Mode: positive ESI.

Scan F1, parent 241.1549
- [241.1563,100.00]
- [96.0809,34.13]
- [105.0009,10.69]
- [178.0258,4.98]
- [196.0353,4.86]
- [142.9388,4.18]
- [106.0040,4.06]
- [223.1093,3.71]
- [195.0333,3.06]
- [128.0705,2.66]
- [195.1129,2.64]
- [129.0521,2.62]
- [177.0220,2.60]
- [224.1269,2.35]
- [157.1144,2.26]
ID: Ion C12H21N2O3+, likely [M+H]+ of C12H20N2O3; structure open. RT = 0.7 min.
Fragment ions: 96.0809 C6H10N+ | 128.0705 C6H10NO2+ | 195.1129 C10H15N2O2+ loss of C2H6O | 241.1563 C12H21N2O3+ (precursor)

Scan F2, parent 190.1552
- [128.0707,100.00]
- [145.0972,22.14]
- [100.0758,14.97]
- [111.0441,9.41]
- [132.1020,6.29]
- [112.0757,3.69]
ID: Mass differences fit C2H7N to 145.0972. Low-mass fragments fit 145.0972 C6H13N2O2+, 132.1020 C6H14NO2+, 100.0758 C5H10NO+. No confident formula. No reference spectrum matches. RT = 0.9 min

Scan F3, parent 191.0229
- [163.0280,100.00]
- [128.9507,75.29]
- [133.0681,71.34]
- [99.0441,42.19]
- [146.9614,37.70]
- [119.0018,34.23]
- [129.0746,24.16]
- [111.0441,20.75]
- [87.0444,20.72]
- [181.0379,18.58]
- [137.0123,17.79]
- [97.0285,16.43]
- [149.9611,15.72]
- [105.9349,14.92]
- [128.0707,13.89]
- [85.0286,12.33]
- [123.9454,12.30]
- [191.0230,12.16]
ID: Probably not a sample metabolite as such: iron adduct ion, FeC3H11N4O2+. RT = 0.9 min

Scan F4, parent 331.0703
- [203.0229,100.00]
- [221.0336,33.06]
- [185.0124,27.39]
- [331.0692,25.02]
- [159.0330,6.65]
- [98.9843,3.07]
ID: Mass differences fit C6H10O4 to 185.0124. Tentative formulas, best first: C10H21O8P2+ (87% of fragment height). Top candidate: [M+H]+ of C10H20O8P2. If C10H21O8P2+: fragments: 221.0336 C4H15O6P2+, 203.0229 C4H13O5P2+, 185.0124 C4H11O4P2+, 159.0330 C3H13O3P2+. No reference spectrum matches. RT = 2.4 min

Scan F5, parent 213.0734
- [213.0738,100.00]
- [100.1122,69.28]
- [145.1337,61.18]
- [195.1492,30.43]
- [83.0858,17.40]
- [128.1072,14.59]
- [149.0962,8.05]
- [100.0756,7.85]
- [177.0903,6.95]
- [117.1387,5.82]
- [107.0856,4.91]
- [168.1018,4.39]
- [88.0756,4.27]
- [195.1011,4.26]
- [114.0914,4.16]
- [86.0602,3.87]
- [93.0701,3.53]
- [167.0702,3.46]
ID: Best ion formula, uncertain: C8H14NaO5+. This spectrum alone may not be enough to confirm it. RT = 2.8 min

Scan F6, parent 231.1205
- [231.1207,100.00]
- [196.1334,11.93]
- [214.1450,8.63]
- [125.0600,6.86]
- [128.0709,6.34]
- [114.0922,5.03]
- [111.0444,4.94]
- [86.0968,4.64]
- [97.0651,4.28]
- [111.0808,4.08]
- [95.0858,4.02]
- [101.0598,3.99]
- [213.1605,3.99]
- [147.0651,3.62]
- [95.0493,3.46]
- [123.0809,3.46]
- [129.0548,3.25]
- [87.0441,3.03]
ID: Low-mass fragments fit 114.0922 C6H12NO+, 95.0858 C7H11+, 86.0968 C5H12N+. Commonly read as 86.0968 (leucine or isoleucine immonium), though other structures fit. No confident formula. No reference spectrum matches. RT = 2.9 min

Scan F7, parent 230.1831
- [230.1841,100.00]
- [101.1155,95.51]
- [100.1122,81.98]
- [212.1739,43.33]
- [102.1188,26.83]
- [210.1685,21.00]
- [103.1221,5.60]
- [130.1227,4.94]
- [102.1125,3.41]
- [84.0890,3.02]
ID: No confident formula. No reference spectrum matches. RT = 3.0 min

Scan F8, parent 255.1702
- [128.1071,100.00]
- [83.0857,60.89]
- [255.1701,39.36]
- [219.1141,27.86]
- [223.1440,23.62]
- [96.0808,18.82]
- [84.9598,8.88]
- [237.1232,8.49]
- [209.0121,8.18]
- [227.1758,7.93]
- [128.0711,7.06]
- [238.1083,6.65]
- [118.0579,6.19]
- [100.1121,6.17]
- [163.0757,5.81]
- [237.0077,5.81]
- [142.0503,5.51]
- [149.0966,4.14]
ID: Composition C13H23N2O3+; not identified further. This scan alone may not settle the call. RT = 3.2 min.
Fragment ions: 83.0857 C6H11+ | 96.0808 C6H10N+ | 100.1121 C6H14N+ | 128.0711 C6H10NO2+ | 128.1071 C7H14NO+ | 142.0503 C6H8NO3+ | 149.0966 C10H13O+ | 163.0757 C10H11O2+ loss of C3H12N2O | 223.1440 C12H19N2O2+ loss of CH4O | 227.1758 C12H23N2O2+ loss of CO | 255.1701 C13H23N2O3+ (precursor)

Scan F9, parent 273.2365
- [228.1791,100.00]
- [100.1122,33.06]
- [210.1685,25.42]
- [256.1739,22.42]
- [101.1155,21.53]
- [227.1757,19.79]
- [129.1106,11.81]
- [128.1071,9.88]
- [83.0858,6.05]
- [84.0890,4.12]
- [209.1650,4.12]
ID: Mass differences fit C2H7N to 228.1791. Low-mass fragments fit 100.1122 C6H14N+, 83.0858 C6H11+. No confident formula. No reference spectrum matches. RT = 3.2 min

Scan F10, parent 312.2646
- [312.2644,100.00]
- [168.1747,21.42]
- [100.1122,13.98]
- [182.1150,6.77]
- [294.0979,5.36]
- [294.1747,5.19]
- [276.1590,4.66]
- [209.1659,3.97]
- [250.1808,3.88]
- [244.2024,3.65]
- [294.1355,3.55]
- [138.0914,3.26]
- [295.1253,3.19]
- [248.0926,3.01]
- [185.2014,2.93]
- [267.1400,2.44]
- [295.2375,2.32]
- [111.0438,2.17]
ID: Mass differences fit NH3 to 295.2375, C5H8 to 244.2024. Low-mass fragments fit 168.1747 C11H22N+, 138.0914 C8H12NO+, 100.1122 C6H14N+. No confident formula. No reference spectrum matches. RT = 3.2 min

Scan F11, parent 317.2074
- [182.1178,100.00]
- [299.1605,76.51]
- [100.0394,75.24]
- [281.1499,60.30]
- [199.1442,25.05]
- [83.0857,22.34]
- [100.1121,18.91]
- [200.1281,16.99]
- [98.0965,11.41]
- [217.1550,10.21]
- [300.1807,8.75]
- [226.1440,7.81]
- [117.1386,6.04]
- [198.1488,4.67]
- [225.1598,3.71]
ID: Ion C15H29N2O5+, likely [M+H]+ of C15H28N2O5; structure open. RT = 3.4 min.
Fragment ions: 83.0857 C6H11+ | 98.0965 C6H12N+ | 100.0394 C4H6NO2+ | 100.1121 C6H14N+ | 117.1386 C6H17N2+ | 182.1178 C10H16NO2+ | 198.1488 C11H20NO2+ | 199.1442 C10H19N2O2+ | 200.1281 C10H18NO3+ | 217.1550 C10H21N2O3+ | 226.1440 C12H20NO3+ loss of C3H9NO2 | 300.1807 C15H26NO5+ loss of NH3

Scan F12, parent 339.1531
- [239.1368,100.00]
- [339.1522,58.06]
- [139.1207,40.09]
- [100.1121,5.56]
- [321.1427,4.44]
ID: [M+Na]+ of C14H24N2O6, probably O=C(O)CCC(=O)NCCCCCCNC(=O)CCC(=O)O. RT = 3.4 min.
Structure candidates for C14H24N2O6 [M+Na]+, most likely first: O=C(O)CCC(=O)NCCCCCCNC(=O)CCC(=O)O: 0.71 | other: 0.29
Fragment ions: 100.1121 C6H14N+ | 139.1207 C6H16N2Na+ | 239.1368 C10H20N2NaO3+ | 321.1427 C14H22N2NaO5+ loss of H2O | 339.1522 C14H24N2NaO6+ (precursor)

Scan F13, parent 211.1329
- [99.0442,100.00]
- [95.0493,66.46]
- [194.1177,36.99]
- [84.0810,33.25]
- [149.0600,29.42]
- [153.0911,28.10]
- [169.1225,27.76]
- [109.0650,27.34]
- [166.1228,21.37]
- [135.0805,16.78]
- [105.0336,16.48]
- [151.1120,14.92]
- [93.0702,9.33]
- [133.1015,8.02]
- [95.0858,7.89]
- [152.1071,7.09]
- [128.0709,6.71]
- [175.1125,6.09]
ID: Mass differences fit C2H2O to 169.1225, C2H4O2 to 151.1120. Low-mass fragments fit 169.1225 C10H17O2+, 166.1228 C10H16NO+, 152.1071 C9H14NO+, 151.1120 C10H15O+, 135.0805 C9H11O+, 133.1015 C10H13+, 109.0650 C7H9O+, 99.0442 C5H7O2+, 95.0858 C7H11+, 95.0493 C6H7O+, 93.0702 C7H9+. No confident formula. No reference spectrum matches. RT = 3.7 min

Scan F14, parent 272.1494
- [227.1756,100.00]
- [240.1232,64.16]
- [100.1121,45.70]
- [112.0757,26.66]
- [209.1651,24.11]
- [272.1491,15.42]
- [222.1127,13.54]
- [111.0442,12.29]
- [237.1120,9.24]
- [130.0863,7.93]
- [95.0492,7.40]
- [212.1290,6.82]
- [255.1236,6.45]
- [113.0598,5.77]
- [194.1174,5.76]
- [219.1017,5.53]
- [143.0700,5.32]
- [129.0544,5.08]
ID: Ion C13H22NO5+, likely [M+H]+ of C13H21NO5; structure open. RT = 4.3 min.
Fragment ions: 95.0492 C6H7O+ | 100.1121 C6H14N+ | 111.0442 C6H7O2+ | 112.0757 C6H10NO+ | 113.0598 C6H9O2+ | 129.0544 C6H9O3+ | 130.0863 C6H12NO2+ | 143.0700 C7H11O3+ | 194.1174 C11H16NO2+ loss of C2H6O3 | 212.1290 C11H18NO3+ loss of C2H4O2 | 219.1017 C13H15O3+ loss of 2 H2O + NH3 | 222.1127 C12H16NO3+ loss of CH6O2 | 237.1120 C13H17O4+ loss of H2O + NH3 | 240.1232 C12H18NO4+ loss of CH4O | 255.1236 C13H19O5+ loss of NH3 | 272.1491 C13H22NO5+ (precursor)

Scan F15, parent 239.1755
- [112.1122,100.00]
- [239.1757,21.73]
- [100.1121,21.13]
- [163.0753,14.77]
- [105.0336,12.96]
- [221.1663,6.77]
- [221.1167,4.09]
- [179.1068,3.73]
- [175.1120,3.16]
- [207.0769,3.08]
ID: Ion C13H23N2O2+, likely [M+H]+ of C13H22N2O2; structure open. RT = 4.4 min.
Fragment ions: 100.1121 C6H14N+ | 105.0336 C7H5O+ | 112.1122 C7H14N+ | 239.1757 C13H23N2O2+ (precursor)

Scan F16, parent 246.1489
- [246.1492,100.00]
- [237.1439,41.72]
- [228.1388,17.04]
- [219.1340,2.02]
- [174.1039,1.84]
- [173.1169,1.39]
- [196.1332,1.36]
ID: Best ion formula, uncertain: C15H20NO2+. This scan alone may not settle the call. RT = 4.7 min

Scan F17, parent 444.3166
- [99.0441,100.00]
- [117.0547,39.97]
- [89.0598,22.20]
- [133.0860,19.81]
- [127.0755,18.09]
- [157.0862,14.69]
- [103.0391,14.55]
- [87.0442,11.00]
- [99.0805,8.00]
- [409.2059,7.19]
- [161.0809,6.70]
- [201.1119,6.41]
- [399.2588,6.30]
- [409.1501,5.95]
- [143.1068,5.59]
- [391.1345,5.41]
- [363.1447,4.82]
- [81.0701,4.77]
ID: Ion C20H46NO9+, likely [M+NH4]+ of C20H42O9; structure open. RT = 4.8 min.
Fragment ions: 81.0701 C6H9+ | 87.0442 C4H7O2+ | 89.0598 C4H9O2+ | 99.0441 C5H7O2+ | 99.0805 C6H11O+ | 103.0391 C4H7O3+ | 117.0547 C5H9O3+ | 127.0755 C7H11O2+ | 133.0860 C6H13O3+ | 143.1068 C8H15O2+ | 157.0862 C8H13O3+ | 161.0809 C7H13O4+ | 201.1119 C10H17O4+ | 399.2588 C18H39O9+ loss of C2H7N

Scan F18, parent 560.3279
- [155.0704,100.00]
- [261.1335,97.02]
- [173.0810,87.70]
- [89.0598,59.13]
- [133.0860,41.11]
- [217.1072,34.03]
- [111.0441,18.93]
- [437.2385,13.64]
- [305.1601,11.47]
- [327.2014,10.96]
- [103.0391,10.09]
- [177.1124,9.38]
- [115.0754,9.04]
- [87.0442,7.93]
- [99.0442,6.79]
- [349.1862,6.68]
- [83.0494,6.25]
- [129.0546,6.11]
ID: Tentatively O=C(O)CCCCC(=O)OCCOCCOCCOCCOCCOCCOCCOCCOCCO or a related isomer (C24H46O13, [M+NH4]+). RT = 5.3 min.
Structure candidates for C24H46O13 [M+NH4]+, most likely first: O=C(O)CCCCC(=O)OCCOCCOCCOCCOCCOCCOCCOCCOCCO: 0.41 | other: 0.59
Fragment ions: 83.0494 C5H7O+ | 87.0442 C4H7O2+ | 89.0598 C4H9O2+ | 99.0442 C5H7O2+ | 103.0391 C4H7O3+ | 111.0441 C6H7O2+ | 115.0754 C6H11O2+ | 129.0546 C6H9O3+ | 133.0860 C6H13O3+ | 155.0704 C8H11O3+ | 173.0810 C8H13O4+ | 177.1124 C8H17O4+ | 217.1072 C10H17O5+ | 261.1335 C12H21O6+ | 305.1601 C14H25O7+ | 327.2014 C14H31O8+

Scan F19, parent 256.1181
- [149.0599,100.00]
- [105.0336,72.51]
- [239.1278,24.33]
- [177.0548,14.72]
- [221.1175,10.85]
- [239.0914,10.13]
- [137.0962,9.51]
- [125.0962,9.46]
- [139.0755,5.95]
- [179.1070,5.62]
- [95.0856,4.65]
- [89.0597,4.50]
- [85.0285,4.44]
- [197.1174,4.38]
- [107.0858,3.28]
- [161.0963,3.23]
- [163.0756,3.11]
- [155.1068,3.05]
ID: Mass differences fit NH3 to 239.0914. Tentative formulas, best first: C12H18NO5+ (84% of fragment height). If C12H18NO5+: fragment formulas: 239.0914 C12H15O5+, 197.1174 C11H17O3+, 179.1070 C11H15O2+, 177.0548 C10H9O3+, 149.0599 C9H9O2+, 139.0755 C8H11O2+, 137.0962 C9H13O+, 125.0962 C8H13O+, 105.0336 C7H5O+, 95.0856 C7H11+, 89.0597 C4H9O2+, 85.0285 C4H5O2+. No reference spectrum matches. RT = 6.3 min

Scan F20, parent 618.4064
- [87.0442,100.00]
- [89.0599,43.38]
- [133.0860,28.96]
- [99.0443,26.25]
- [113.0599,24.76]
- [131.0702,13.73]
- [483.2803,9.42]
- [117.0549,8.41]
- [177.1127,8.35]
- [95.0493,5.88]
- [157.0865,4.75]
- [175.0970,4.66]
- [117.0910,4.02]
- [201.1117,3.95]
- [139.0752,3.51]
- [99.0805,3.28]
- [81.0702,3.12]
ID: Ion C28H60NO13+, likely [M+NH4]+ of C28H56O13; structure open. RT = 6.5 min.
Structure candidates for C28H56O13 [M+NH4]+, most likely first: CCCCOCCOCCOCCOCCOCCOCCOCCOCCOCCOCCOCCOC(C)=O: 0.21 | CCCCOCCOCCOCCOCCOCCOCCOCCOCCOCCOCCOCCC(=O)OC: 0.04 | other: 0.75
Fragment ions: 87.0442 C4H7O2+ | 89.0599 C4H9O2+ | 95.0493 C6H7O+ | 99.0443 C5H7O2+ | 113.0599 C6H9O2+ | 117.0549 C5H9O3+ | 117.0910 C6H13O2+ | 131.0702 C6H11O3+ | 133.0860 C6H13O3+ | 157.0865 C8H13O3+ | 175.0970 C8H15O4+ | 177.1127 C8H17O4+

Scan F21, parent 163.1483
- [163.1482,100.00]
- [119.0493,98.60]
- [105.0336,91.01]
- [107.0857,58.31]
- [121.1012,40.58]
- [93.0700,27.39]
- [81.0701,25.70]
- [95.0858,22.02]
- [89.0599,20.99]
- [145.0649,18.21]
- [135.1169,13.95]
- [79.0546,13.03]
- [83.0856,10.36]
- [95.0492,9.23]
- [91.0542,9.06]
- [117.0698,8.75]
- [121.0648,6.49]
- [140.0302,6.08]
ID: Composition C12H19+; not identified further. RT = 6.9 min

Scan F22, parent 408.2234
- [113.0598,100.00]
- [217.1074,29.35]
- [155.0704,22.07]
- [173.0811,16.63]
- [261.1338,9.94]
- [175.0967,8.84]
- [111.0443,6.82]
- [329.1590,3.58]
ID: Ion C18H34NO9+, likely [M+NH4]+ of C18H30O9; structure open. RT = 7.2 min.
Fragment ions: 111.0443 C6H7O2+ | 113.0598 C6H9O2+ | 155.0704 C8H11O3+ | 173.0811 C8H13O4+ | 175.0967 C8H15O4+ | 217.1074 C10H17O5+ | 261.1338 C12H21O6+

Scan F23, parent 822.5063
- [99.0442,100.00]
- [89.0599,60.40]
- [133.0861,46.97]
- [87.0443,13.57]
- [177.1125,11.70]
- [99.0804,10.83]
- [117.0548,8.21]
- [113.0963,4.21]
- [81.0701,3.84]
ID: Ion C37H76NO18+, likely [M+NH4]+ of C37H72O18; structure open. RT = 7.2 min.
Fragment ions: 87.0443 C4H7O2+ | 89.0599 C4H9O2+ | 99.0442 C5H7O2+ | 99.0804 C6H11O+ | 113.0963 C7H13O+ | 117.0548 C5H9O3+ | 133.0861 C6H13O3+ | 177.1125 C8H17O4+

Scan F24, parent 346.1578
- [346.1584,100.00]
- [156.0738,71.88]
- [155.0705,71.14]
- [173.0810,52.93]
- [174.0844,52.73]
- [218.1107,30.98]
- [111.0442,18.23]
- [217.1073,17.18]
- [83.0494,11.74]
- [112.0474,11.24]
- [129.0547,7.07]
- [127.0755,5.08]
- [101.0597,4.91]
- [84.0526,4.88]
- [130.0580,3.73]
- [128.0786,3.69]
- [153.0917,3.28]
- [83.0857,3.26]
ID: Best ion formula, uncertain: C16H25O8+. The selected precursor is its M+1 isotope peak. RT = 7.7 min

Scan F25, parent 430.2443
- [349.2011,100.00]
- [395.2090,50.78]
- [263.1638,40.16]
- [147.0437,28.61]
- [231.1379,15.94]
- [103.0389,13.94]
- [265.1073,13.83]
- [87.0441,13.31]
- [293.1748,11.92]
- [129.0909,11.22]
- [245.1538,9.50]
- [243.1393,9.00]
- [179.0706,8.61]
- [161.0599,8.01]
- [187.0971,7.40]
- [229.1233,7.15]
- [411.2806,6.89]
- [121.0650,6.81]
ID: Ion C21H36NO8+, likely [M+NH4]+ of C21H32O8; structure open. RT = 7.9 min.
Fragment ions: 87.0441 C4H7O2+ | 103.0389 C4H7O3+ | 121.0650 C8H9O+ | 129.0909 C7H13O2+ | 147.0437 C9H7O2+ | 161.0599 C10H9O2+ | 179.0706 C10H11O3+ | 187.0971 C9H15O4+ | 229.1233 C15H17O2+ | 231.1379 C15H19O2+ | 263.1638 C16H23O3+ | 293.1748 C17H25O4+ | 349.2011 C20H29O5+ loss of CH7NO3

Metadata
Acquired on: Q Exactive
Run type: blank
Project: Moorea2021 Diel PearlJam Recharge
Keywords: Coral reefs, DOM
